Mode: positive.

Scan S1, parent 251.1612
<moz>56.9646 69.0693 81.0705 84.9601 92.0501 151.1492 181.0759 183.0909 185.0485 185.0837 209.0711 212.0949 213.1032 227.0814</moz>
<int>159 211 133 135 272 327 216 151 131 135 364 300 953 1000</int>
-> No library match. Formula: undetermined. Fragments with one fitting formula: 151.1492 C11H19+, 81.0705 C6H9+, 69.0693 C5H9+. It comes off at 1197 s.

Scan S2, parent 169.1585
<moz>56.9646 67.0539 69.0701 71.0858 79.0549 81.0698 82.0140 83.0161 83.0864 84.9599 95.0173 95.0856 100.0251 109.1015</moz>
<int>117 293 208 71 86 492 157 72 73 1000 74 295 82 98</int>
<assignment>"" "C5H7+" "C5H9+" "C5H11+ (loss of C6H10O)" "C6H7+ (loss of C5H14O)" "C6H9+ (loss of C5H12O)" "" "" "C6H11+ (loss of C5H10O)" "" "" "C7H11+ (loss of C4H10O)" "" "C8H13+ (loss of C3H8O)"</assignment>
-> Ion C11H21O+, likely [M+H]+ of C11H20O; structure open. It comes off at 1197 s.

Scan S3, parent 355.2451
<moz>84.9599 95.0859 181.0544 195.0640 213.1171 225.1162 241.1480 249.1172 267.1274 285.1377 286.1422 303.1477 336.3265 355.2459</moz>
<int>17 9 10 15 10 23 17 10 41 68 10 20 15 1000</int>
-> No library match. Formula: undetermined. Fragments with one fitting formula: 95.0859 C7H11+. It comes off at 1197 s.

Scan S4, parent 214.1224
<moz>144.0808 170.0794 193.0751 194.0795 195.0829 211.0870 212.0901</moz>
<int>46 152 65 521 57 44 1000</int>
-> Best ion formula, uncertain: C14H16NO+. Some main peaks are unassigned, so the spectrum may be mixed. It comes off at 1208 s.

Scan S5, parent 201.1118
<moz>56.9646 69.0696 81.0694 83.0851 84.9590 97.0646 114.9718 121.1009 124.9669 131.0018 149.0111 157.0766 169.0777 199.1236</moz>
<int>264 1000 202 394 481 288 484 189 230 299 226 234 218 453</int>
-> The ion is C10H17O4+. Some main peaks are unassigned, so the spectrum may be mixed. It comes off at 1211 s.

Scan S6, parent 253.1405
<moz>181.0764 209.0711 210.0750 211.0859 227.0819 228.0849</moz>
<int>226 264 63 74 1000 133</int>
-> Best ion formula, uncertain: C12H22NaO4+. The call may need more than this one scan. Some main peaks are unassigned, so the spectrum may be mixed. It comes off at 1212 s.

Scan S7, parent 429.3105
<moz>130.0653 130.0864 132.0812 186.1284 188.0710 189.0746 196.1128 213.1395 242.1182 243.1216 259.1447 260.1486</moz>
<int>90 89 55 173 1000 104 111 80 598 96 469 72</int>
<assignment>"C9H8N+" "C6H12NO2+" "C9H10N+" "C13H16N+" "C11H10NO2+" "" "C14H14N+" "C14H17N2+" "C15H16NO2+" "" "C15H19N2O2+" ""</assignment>
-> Best ion formula, uncertain: C26H41N2O3+. It comes off at 1220 s.

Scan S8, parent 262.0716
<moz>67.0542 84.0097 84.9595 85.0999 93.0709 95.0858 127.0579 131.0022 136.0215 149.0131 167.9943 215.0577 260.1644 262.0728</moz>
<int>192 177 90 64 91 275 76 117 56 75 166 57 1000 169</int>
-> The ion is C14H16NS2+. A better scan would help confirm this. Some main peaks are unassigned, so the spectrum may be mixed. It comes off at 1226 s.

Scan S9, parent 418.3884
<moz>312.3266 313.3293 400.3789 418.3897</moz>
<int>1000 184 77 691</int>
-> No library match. Candidate ion formulas, none certain: C24H52NO4+ (39% of fragment height). Assuming C24H52NO4+: fragment formulas: 400.3789 C24H50NO3+, 312.3266 C20H42NO+. It comes off at 1227 s.

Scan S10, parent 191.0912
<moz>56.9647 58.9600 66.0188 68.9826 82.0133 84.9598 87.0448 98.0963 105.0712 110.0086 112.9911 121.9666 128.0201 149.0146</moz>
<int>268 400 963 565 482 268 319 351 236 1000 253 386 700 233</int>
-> Best ion formula, uncertain: C8H15O5+. Some main peaks are unassigned, so the spectrum may be mixed. It comes off at 1236 s.

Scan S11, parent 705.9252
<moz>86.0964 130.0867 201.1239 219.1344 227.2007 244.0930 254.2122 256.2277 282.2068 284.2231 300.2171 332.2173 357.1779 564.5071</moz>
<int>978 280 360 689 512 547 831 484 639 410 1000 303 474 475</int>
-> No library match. Formula: undetermined. Fragments with one fitting formula: 130.0867 C6H12NO2+, 86.0964 C5H12N+. Possible markers: 86.0964 (leucine or isoleucine immonium). It comes off at 1243 s.

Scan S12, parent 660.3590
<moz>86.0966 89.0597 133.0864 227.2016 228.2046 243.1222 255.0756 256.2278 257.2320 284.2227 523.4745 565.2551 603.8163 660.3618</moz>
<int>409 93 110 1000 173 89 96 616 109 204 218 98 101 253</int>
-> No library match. Formula: undetermined. Fragments with one fitting formula: 133.0864 C6H13O3+, 89.0597 C4H9O2+, 86.0966 C5H12N+. Possible markers: 86.0966 (leucine or isoleucine immonium). It comes off at 1261 s.

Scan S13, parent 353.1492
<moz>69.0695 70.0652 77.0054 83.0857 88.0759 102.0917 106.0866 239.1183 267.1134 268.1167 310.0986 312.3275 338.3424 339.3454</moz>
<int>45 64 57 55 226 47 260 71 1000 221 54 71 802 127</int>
<assignment>"C5H9+" "C4H8N+" "" "C6H11+" "C4H10NO+" "C5H12NO+" "C4H12NO2+" "C15H15N2O+" "C16H15N2O2+ (loss of C4H6O2)" "" "" "" "" ""</assignment>
-> Best ion formula, uncertain: C20H21N2O4+. It comes off at 1262 s.

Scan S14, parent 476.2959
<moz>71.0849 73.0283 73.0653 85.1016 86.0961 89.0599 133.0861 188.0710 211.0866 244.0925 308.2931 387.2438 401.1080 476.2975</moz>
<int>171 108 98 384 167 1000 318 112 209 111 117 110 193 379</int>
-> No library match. Candidate ion formulas, none certain: C22H42N3O8+ (67% of fragment height). Fragments with one fitting formula: 133.0861 C6H13O3+, 89.0599 C4H9O2+, 86.0961 C5H12N+, 85.1016 C6H13+, 73.0653 C4H9O+, 73.0283 C3H5O2+, 71.0849 C5H11+. Possible markers: 133.0861 (polyethylene glycol unit), 89.0599 (polyethylene glycol unit), 86.0961 (leucine or isoleucine immonium). It comes off at 1263 s.

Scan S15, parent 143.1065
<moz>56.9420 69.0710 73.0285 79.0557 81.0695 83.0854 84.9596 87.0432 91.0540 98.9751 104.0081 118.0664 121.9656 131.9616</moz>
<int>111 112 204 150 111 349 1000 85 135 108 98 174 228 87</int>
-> The ion is C8H15O2+. Some main peaks are unassigned, so the spectrum may be mixed. It comes off at 1278 s.

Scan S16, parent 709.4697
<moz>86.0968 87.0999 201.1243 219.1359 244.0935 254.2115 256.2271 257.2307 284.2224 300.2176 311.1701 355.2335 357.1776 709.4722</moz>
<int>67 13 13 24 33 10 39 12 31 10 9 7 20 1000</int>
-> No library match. Formula: undetermined. Fragments with one fitting formula: 86.0968 C5H12N+. Possible markers: 86.0968 (leucine or isoleucine immonium). It comes off at 1284 s.

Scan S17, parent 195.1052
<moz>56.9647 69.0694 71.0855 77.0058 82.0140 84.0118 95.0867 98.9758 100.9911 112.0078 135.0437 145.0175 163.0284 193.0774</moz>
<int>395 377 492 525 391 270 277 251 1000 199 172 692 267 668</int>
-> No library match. Formula: undetermined. Fragments with one fitting formula: 71.0855 C5H11+. It comes off at 1296 s.

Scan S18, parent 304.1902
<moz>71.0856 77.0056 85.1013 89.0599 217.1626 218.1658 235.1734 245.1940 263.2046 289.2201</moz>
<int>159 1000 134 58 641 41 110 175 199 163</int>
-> Best ion formula, uncertain: C18H26NO3+. Some main peaks are unassigned, so the spectrum may be mixed. It comes off at 1315 s.

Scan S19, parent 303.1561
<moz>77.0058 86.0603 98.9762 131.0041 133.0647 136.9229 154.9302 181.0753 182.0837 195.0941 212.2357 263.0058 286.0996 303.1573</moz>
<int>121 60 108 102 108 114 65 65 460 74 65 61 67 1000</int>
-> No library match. Formula: undetermined. Fragments with one fitting formula: 86.0603 C4H8NO+. It comes off at 1336 s.

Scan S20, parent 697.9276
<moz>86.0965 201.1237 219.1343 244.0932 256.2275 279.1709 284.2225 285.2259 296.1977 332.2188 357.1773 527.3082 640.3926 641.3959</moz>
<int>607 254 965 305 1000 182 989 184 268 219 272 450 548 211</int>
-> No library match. Formula: undetermined. Fragments with one fitting formula: 86.0965 C5H12N+. Possible markers: 86.0965 (leucine or isoleucine immonium). It comes off at 1356 s.

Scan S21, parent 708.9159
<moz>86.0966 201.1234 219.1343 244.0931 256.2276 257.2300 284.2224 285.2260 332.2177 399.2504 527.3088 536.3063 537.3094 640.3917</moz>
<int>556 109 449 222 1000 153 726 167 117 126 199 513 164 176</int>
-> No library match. Formula: undetermined. Fragments with one fitting formula: 86.0966 C5H12N+. Possible markers: 86.0966 (leucine or isoleucine immonium). It comes off at 1356 s.

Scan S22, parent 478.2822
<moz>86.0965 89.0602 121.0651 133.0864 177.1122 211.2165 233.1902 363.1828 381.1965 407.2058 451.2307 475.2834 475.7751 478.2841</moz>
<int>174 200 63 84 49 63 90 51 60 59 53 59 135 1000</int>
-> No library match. Formula: undetermined. Fragments with one fitting formula: 133.0864 C6H13O3+, 121.0651 C8H9O+, 89.0602 C4H9O2+, 86.0965 C5H12N+. Possible markers: 133.0864 (polyethylene glycol unit), 89.0602 (polyethylene glycol unit), 86.0965 (leucine or isoleucine immonium). It comes off at 1363 s.

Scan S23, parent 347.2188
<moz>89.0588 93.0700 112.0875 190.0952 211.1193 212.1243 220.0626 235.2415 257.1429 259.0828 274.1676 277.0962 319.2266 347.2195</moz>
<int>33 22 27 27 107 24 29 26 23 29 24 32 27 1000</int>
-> The ion is C19H32NaO4+. Another ion of the same compound would help confirm this. It comes off at 1364 s.

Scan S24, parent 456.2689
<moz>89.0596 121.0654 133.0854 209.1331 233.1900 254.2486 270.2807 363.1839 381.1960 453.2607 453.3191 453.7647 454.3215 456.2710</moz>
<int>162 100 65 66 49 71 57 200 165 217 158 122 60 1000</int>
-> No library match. Formula: undetermined. Fragments with one fitting formula: 121.0654 C8H9O+, 89.0596 C4H9O2+. Possible markers: 89.0596 (polyethylene glycol unit). It comes off at 1368 s.

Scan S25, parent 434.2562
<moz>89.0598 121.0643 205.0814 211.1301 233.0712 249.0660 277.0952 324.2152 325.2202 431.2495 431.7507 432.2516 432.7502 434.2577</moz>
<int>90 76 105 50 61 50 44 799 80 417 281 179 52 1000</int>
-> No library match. Formula: undetermined. Fragments with one fitting formula: 89.0598 C4H9O2+. It comes off at 1378 s.

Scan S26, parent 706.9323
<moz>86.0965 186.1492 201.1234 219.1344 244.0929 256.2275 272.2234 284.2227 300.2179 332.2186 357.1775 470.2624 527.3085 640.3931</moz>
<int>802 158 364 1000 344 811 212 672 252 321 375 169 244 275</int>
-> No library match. Formula: undetermined. Fragments with one fitting formula: 86.0965 C5H12N+. Possible markers: 86.0965 (leucine or isoleucine immonium). It comes off at 1381 s.

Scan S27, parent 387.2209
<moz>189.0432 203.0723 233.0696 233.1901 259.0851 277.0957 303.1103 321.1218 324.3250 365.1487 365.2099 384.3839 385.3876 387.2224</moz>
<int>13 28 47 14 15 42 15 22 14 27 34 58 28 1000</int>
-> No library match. Formula: undetermined. It comes off at 1392 s.

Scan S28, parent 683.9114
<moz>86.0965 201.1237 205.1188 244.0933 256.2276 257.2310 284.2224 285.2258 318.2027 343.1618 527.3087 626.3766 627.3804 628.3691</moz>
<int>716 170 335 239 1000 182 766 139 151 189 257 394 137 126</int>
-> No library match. Formula: undetermined. Fragments with one fitting formula: 86.0965 C5H12N+. Possible markers: 86.0965 (leucine or isoleucine immonium). It comes off at 1397 s.

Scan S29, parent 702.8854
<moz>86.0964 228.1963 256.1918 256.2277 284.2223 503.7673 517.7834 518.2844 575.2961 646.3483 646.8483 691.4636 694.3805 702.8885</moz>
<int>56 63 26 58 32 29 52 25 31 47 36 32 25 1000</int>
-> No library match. Formula: undetermined. Fragments with one fitting formula: 86.0964 C5H12N+. Possible markers: 86.0964 (leucine or isoleucine immonium). It comes off at 1403 s.

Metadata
Organism or sample type: Pseudomonas fluorescens
MS platform: maXis
Preparation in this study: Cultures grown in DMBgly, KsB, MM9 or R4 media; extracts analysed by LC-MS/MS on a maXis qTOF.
Sample metadata: medium: DMBgly; strain: Pf0-1 LK194 Gac+
Title: Dataset Creation from GNPS Molcular Networking - Pseudomonas, streptomycetes, and Nocardia spp.
Keywords: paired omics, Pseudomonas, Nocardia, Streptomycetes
